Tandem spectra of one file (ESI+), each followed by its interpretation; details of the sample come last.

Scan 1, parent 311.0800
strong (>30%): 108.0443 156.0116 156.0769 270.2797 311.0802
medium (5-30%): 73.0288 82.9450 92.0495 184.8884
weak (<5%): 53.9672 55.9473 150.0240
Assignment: [M+H]+ of C12H14N4O4S; a weak lead is Sulfadimethoxine, COc1cc(NS(=O)(=O)c2ccc(N)cc2)nc(OC)n1 or something close to it. Elutes at 6.0 min.
Possible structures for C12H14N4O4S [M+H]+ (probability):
Sulfadimethoxine, COc1cc(NS(=O)(=O)c2ccc(N)cc2)nc(OC)n1 (44%)
sulphamoprine, COc1cc(OC)nc(NS(=O)(=O)c2ccc(N)cc2)n1 (17%)
Sulfadoxine, COc1ncnc(NS(=O)(=O)c2ccc(N)cc2)c1OC (6%)
not listed (33%)
Peak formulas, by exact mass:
m/z 311.0802 C12H15N4O4S+ (precursor)
m/z 156.0769 C6H10N3O2+
m/z 156.0116 C6H6NO2S+
m/z 108.0443 C6H6NO+
m/z 92.0495 C6H6N+
m/z 73.0288 C3H5O2+

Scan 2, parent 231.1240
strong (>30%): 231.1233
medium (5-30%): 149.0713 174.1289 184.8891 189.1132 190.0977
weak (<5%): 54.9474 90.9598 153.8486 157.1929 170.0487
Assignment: Tentative composition C12H15N4O+. This spectrum alone may not be enough to confirm it. Elutes at 5.9 min.

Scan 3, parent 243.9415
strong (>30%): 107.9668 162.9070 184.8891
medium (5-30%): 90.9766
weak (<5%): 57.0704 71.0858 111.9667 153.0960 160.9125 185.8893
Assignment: Reads as inorganic or metal-containing ion. Elutes at 5.8 min.

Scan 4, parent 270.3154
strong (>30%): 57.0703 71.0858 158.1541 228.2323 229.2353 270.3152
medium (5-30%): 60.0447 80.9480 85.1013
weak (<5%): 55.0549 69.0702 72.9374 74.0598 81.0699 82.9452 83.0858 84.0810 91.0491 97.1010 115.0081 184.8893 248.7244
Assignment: Tentative composition C18H40N+. Elutes at 5.4 min.

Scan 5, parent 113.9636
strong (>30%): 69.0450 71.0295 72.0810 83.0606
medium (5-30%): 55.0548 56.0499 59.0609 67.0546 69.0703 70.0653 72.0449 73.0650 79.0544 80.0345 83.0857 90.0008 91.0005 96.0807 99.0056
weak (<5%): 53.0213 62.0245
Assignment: No annotation. Elutes at 5.4 min.

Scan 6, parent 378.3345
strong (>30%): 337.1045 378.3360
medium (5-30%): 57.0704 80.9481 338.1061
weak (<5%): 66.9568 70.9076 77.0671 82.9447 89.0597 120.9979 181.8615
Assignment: Composition C22H45NNaO2+; not identified further. Another ion of the same compound would help confirm this. Some main peaks are unassigned, so the spectrum may be mixed. Elutes at 5.3 min.

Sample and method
Source: Leptospira
MS platform: Q Exactive
Preparation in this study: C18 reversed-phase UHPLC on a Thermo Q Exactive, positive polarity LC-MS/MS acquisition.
Sample: method: C18 RP-UHPLC Q Exactive positive mode
Tags: Metabolomics, Leptospira
